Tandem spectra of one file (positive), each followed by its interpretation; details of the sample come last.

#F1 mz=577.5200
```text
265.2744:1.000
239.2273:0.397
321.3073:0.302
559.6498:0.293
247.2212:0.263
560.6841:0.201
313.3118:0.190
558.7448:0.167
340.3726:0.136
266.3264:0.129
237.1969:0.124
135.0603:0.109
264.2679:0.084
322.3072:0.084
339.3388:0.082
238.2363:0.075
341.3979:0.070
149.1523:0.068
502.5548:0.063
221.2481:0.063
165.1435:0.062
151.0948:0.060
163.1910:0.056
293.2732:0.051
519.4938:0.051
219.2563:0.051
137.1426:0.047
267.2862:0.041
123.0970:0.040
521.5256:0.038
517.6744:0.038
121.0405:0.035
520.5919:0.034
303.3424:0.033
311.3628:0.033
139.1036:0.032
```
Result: Composition C37H69O4+; not identified further. A better scan would help confirm this. Retention 70.3 min.

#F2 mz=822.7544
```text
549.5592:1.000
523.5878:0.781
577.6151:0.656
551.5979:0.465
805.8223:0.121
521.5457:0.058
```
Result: Ion formula probably C51H100NO6+. (p = 0.74). Retention 70.5 min.
Peaks:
- 549.5592 C37H73O2+

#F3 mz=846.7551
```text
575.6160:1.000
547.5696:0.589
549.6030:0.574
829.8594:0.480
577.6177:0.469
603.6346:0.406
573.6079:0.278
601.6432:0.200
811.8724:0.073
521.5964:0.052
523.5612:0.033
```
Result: Ion formula probably C53H100NO6+. (p = 0.71). Retention 70.0 min.
Peaks:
- 575.6160 C40H79O+

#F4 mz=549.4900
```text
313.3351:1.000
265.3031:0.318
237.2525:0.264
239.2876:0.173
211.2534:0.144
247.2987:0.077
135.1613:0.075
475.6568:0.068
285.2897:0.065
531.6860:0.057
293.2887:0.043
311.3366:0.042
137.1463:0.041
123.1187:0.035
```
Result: Composition C35H65O4+; not identified further. A better scan would help confirm this. Retention 70.6 min.

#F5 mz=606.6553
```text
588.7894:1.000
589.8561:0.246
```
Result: Likely inorganic or metal-containing ion. A better scan would help confirm this. (p = 0.78). Retention 70.3 min.

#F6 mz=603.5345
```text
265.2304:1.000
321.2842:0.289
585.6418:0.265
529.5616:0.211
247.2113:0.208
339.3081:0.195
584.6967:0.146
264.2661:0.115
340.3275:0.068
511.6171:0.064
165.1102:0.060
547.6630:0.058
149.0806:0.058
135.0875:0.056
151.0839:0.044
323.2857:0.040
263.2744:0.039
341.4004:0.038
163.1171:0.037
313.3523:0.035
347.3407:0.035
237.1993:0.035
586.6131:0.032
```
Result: Ion formula probably C39H71O4+. Retention 70.2 min.

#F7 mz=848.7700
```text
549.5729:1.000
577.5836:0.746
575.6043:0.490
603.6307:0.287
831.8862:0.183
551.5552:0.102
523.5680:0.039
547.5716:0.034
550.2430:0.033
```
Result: Composition C53H102NO6+; not identified further. A better scan would help confirm this. Retention 70.6 min.

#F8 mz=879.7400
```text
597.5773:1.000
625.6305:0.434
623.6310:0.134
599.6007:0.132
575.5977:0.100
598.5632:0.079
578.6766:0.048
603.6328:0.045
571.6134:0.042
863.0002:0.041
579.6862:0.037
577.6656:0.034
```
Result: Composition C55H100NaO6+; not identified further. A better scan would help confirm this. Retention 70.6 min.

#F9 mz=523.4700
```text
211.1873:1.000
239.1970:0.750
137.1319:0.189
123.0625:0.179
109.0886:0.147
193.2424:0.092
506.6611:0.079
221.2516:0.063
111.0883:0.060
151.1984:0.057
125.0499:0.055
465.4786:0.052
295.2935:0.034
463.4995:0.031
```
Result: Composition C33H63O4+; not identified further. A better scan would help confirm this. Retention 70.4 min.

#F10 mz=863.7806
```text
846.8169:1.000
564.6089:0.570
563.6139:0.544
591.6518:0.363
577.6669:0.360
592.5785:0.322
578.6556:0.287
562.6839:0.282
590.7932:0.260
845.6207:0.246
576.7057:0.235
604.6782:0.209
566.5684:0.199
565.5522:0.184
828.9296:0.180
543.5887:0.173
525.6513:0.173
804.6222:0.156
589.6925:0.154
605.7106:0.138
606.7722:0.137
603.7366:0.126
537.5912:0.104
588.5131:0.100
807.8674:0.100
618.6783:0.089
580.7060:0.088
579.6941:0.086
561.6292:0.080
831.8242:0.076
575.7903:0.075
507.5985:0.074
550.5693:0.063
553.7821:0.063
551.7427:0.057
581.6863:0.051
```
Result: Ion formula probably C53H103N2O6+. This ion alone may not settle the call. Retention 70.4 min.

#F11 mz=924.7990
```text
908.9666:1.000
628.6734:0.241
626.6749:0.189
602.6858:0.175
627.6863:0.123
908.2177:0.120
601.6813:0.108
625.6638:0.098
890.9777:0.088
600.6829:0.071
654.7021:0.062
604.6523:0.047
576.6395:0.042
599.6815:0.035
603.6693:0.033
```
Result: Ion formula probably C59H106NO6+. Much of the strong signal is not assigned to this ion. Retention 70.2 min.

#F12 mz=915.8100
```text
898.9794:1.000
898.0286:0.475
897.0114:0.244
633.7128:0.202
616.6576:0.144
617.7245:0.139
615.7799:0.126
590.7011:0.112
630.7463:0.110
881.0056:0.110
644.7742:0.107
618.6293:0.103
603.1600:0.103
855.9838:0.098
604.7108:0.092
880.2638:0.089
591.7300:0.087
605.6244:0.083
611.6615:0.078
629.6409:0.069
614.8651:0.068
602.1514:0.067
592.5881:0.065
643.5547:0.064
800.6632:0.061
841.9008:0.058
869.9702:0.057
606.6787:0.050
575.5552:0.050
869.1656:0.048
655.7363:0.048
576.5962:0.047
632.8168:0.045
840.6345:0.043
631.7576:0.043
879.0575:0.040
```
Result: Ion formula probably C57H107N2O6+. This ion alone may not settle the call. Retention 70.4 min.

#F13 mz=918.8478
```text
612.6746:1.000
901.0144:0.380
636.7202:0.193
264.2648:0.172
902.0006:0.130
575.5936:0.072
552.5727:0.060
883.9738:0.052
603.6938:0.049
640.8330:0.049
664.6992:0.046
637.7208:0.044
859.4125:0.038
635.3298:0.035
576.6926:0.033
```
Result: Ion formula probably C58H112NO6+. Retention 70.4 min.

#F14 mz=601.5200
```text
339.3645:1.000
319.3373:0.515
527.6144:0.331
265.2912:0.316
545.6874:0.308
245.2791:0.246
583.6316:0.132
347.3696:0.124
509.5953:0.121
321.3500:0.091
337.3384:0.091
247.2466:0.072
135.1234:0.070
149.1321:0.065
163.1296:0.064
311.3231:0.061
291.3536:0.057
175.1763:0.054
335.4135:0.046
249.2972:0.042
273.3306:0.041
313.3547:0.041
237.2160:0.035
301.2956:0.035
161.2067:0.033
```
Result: Ion formula probably C39H69O4+. A better scan would help confirm this. Retention 70.6 min.

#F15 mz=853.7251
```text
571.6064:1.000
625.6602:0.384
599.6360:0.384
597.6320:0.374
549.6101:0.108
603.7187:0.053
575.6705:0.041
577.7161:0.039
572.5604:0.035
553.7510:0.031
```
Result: Composition C53H98NaO6+; not identified further. A better scan would help confirm this. Retention 70.4 min.

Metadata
Organism: Homo sapiens
Acquired on: LTQ Orbitrap Velos
Time: 12 h
Material: primary human airway epithelial cells
Method: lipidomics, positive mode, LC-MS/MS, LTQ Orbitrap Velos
Extract: MPLEx chloroform/methanol, lipid phase
Treatment: icMERS-CoV infection
Data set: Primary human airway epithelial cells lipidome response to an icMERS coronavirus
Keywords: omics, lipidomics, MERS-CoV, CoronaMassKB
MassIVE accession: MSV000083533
